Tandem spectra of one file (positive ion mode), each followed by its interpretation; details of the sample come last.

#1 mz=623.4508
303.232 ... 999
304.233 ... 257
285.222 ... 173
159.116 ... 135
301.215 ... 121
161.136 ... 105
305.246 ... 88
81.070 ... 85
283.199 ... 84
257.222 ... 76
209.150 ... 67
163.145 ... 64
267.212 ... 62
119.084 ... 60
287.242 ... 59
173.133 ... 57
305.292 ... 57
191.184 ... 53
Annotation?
Best ion formula, uncertain: C36H63O8+. Observed at 19.4 min.
Ranked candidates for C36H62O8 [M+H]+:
CCCCCCCCCCCC(=O)OC1CCC(C)(OC(C)=O)C2OC(CC1(C)O)C1C2C(C(C)C)CCC1(C)OC(C)=O (0.29)
Sporminarin A, CCC(C)CC1(C)CC(C)C(O)C(C)(C=C(C)C(O)C(C)C=CC(O)C(C)C=CC(O)C(C)C=C(C)C(O)C(C)C(=O)O)O1 (0.07)
not listed (0.64)
Fragment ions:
m/z 305.246 C20H33O2+
m/z 303.232 C20H31O2+
m/z 301.215 C20H29O2+
m/z 285.222 C20H29O+
m/z 267.212 C20H27+
m/z 173.133 C13H17+
m/z 119.084 C9H11+
m/z 81.070 C6H9+

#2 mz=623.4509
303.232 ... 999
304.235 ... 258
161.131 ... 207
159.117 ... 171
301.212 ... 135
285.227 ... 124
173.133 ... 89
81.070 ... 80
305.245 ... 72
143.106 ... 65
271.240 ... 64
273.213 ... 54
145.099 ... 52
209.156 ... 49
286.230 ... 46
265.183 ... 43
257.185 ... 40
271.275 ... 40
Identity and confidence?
Best ion formula, uncertain: C36H63O8+. Observed at 19.4 min.
Ranked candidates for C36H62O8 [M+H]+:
CCCCCCCCCCCC(=O)OC1CCC(C)(OC(C)=O)C2OC(CC1(C)O)C1C2C(C(C)C)CCC1(C)OC(C)=O (0.19)
not listed (0.81)
Fragment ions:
m/z 305.245 C20H33O2+
m/z 303.232 C20H31O2+
m/z 301.212 C20H29O2+
m/z 271.240 C20H31+
m/z 209.156 C13H21O2+
m/z 173.133 C13H17+
m/z 161.131 C12H17+
m/z 143.106 C8H15O2+
m/z 81.070 C6H9+

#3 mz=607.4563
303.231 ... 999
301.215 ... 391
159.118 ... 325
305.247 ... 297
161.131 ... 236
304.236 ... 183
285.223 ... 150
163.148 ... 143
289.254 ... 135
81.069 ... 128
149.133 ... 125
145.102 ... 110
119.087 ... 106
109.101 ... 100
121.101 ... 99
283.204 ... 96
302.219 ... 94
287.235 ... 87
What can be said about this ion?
Best ion formula, uncertain: C36H63O7+. This ion alone may not settle the call. Observed at 21.8 min.
Fragment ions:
m/z 305.247 C20H33O2+
m/z 303.231 C20H31O2+
m/z 301.215 C20H29O2+
m/z 289.254 C20H33O+
m/z 287.235 C20H31O+
m/z 285.223 C20H29O+
m/z 283.204 C20H27O+
m/z 163.148 C12H19+
m/z 161.131 C12H17+
m/z 149.133 C11H17+
m/z 145.102 C11H13+
m/z 119.087 C9H11+
m/z 109.101 C8H13+
m/z 81.069 C6H9+

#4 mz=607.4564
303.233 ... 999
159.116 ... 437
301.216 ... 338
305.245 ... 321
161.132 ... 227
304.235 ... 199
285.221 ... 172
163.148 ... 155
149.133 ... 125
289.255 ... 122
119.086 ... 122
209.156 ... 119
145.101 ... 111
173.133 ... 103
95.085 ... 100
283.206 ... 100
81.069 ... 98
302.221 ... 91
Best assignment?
Best ion formula, uncertain: C36H63O7+. This ion alone may not settle the call. Observed at 21.8 min.
Fragment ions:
m/z 305.245 C20H33O2+
m/z 303.233 C20H31O2+
m/z 301.216 C20H29O2+
m/z 289.255 C20H33O+
m/z 285.221 C20H29O+
m/z 283.206 C20H27O+
m/z 173.133 C13H17+
m/z 163.148 C12H19+
m/z 161.132 C12H17+
m/z 149.133 C11H17+
m/z 145.101 C11H13+
m/z 119.086 C9H11+
m/z 95.085 C7H11+
m/z 81.069 C6H9+

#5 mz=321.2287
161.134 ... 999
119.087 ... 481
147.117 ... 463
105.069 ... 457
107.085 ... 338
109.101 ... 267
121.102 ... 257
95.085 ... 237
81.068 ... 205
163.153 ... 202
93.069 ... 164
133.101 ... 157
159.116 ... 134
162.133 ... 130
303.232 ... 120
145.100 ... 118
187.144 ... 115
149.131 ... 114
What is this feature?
Best ion formula, uncertain: C16H33O6+. This spectrum alone may not be enough to confirm it. Observed at 22.1 min.
Fragment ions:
m/z 161.134 C12H17+
m/z 149.131 C11H17+
m/z 147.117 C11H15+
m/z 145.100 C11H13+
m/z 133.101 C10H13+
m/z 119.087 C9H11+
m/z 109.101 C8H13+
m/z 107.085 C8H11+
m/z 105.069 C8H9+
m/z 95.085 C7H11+
m/z 93.069 C7H9+

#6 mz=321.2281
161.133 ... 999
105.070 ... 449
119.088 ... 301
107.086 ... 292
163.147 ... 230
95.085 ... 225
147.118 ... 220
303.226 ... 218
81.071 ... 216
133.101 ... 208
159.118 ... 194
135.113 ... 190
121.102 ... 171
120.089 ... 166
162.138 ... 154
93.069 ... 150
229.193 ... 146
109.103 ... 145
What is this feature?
Best ion formula, uncertain: C16H33O6+. This spectrum alone may not be enough to confirm it. Observed at 22.1 min.
Fragment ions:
m/z 163.147 C12H19+
m/z 161.133 C12H17+
m/z 147.118 C11H15+
m/z 133.101 C10H13+
m/z 109.103 C8H13+
m/z 107.086 C8H11+
m/z 105.070 C8H9+
m/z 95.085 C7H11+
m/z 93.069 C7H9+
m/z 81.071 C6H9+

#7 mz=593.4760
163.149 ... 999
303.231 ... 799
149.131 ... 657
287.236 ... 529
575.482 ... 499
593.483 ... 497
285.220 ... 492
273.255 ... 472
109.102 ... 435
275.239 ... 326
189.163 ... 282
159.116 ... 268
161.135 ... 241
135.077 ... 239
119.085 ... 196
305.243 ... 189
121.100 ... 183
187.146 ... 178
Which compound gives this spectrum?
Best ion formula, uncertain: C36H65O6+. Observed at 24.5 min.
Fragment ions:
m/z 593.483 C36H65O6+ precursor
m/z 303.231 C20H31O2+
m/z 287.236 C20H31O+
m/z 285.220 C20H29O+
m/z 275.239 C19H31O+
m/z 273.255 C20H33+
m/z 189.163 C14H21+
m/z 187.146 C14H19+
m/z 163.149 C12H19+
m/z 149.131 C11H17+
m/z 119.085 C9H11+
m/z 109.102 C8H13+

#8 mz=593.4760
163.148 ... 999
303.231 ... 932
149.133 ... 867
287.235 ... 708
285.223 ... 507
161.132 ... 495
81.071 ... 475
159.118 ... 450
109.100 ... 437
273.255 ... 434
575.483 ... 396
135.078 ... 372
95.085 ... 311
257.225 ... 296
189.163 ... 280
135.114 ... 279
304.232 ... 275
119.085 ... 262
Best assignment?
Best ion formula, uncertain: C36H65O6+. Observed at 24.5 min.
Fragment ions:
m/z 303.231 C20H31O2+
m/z 287.235 C20H31O+
m/z 285.223 C20H29O+
m/z 273.255 C20H33+
m/z 257.225 C19H29+
m/z 189.163 C14H21+
m/z 163.148 C12H19+
m/z 161.132 C12H17+
m/z 149.133 C11H17+
m/z 119.085 C9H11+
m/z 109.100 C8H13+
m/z 95.085 C7H11+
m/z 81.071 C6H9+

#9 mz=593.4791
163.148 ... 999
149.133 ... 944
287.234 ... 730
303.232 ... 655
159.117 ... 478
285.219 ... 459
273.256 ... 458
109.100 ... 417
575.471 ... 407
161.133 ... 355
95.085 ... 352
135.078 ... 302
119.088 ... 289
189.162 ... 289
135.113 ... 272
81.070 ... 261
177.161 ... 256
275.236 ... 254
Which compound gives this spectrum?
Best ion formula, uncertain: C36H65O6+. Observed at 24.5 min.
Fragment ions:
m/z 575.471 C36H63O5+ (loss of H2O)
m/z 303.232 C20H31O2+
m/z 287.234 C20H31O+
m/z 285.219 C20H29O+
m/z 275.236 C19H31O+
m/z 273.256 C20H33+
m/z 189.162 C14H21+
m/z 163.148 C12H19+
m/z 161.133 C12H17+
m/z 149.133 C11H17+
m/z 135.078 C9H11O+
m/z 109.100 C8H13+
m/z 95.085 C7H11+
m/z 81.070 C6H9+

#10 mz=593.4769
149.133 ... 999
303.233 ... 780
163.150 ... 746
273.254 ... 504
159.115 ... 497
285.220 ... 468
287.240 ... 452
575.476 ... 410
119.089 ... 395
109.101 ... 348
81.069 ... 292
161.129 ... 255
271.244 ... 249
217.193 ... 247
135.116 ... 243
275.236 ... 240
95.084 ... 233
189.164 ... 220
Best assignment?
Best ion formula, uncertain: C36H65O6+. Observed at 24.5 min.
Fragment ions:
m/z 303.233 C20H31O2+
m/z 285.220 C20H29O+
m/z 275.236 C19H31O+
m/z 271.244 C20H31+
m/z 217.193 C16H25+
m/z 189.164 C14H21+
m/z 163.150 C12H19+
m/z 149.133 C11H17+
m/z 135.116 C10H15+
m/z 109.101 C8H13+
m/z 95.084 C7H11+
m/z 81.069 C6H9+

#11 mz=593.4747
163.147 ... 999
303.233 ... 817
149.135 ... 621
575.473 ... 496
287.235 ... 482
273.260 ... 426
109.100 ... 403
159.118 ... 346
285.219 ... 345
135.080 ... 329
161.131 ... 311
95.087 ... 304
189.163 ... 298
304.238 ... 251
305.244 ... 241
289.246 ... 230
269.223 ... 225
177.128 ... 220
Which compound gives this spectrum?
Best ion formula, uncertain: C36H65O6+. Observed at 24.5 min.
Fragment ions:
m/z 575.473 C36H63O5+ (loss of H2O)
m/z 305.244 C20H33O2+
m/z 303.233 C20H31O2+
m/z 287.235 C20H31O+
m/z 285.219 C20H29O+
m/z 273.260 C20H33+
m/z 269.223 C20H29+
m/z 189.163 C14H21+
m/z 177.128 C12H17O+
m/z 163.147 C12H19+
m/z 161.131 C12H17+
m/z 135.080 C9H11O+
m/z 109.100 C8H13+
m/z 95.087 C7H11+

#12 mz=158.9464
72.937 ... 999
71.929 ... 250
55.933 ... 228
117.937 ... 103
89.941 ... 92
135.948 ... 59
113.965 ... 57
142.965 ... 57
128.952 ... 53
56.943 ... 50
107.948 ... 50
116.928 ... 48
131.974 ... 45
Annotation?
Likely inorganic or metal-containing ion. Observed at 27.8 min.

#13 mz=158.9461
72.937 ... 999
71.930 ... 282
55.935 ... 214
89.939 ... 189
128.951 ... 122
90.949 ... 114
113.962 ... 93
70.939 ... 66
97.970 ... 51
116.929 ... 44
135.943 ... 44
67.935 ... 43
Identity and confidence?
Likely inorganic or metal-containing ion. Observed at 27.8 min.

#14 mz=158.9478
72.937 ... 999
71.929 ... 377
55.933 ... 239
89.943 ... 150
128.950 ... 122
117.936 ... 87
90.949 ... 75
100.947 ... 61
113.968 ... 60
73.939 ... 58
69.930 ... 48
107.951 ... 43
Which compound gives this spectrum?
Likely inorganic or metal-containing ion. Observed at 27.8 min.

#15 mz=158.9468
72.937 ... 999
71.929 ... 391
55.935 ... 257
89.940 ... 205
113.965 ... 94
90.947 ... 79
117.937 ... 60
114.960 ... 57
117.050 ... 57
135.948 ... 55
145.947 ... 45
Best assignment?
Likely inorganic or metal-containing ion. Observed at 27.8 min.

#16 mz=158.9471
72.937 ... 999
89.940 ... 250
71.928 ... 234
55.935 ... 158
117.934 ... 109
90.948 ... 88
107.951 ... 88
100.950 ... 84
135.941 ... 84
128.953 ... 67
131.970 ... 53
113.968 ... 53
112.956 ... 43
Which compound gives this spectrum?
Likely inorganic or metal-containing ion. Observed at 27.9 min.

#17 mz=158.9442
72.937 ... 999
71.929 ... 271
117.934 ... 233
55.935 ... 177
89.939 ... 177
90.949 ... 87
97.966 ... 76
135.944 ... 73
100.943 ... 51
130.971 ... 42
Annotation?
Likely inorganic or metal-containing ion. Observed at 27.9 min.

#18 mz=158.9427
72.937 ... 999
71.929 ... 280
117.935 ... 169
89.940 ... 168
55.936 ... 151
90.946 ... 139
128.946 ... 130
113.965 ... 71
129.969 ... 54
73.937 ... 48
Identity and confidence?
Likely inorganic or metal-containing ion. Observed at 28.1 min.

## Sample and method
Species: Eremophila margarethae
MS platform: micrOTOF-Q II
Phylogenetic clade: h10
Setting: eremean
Material: leaf extract
Study: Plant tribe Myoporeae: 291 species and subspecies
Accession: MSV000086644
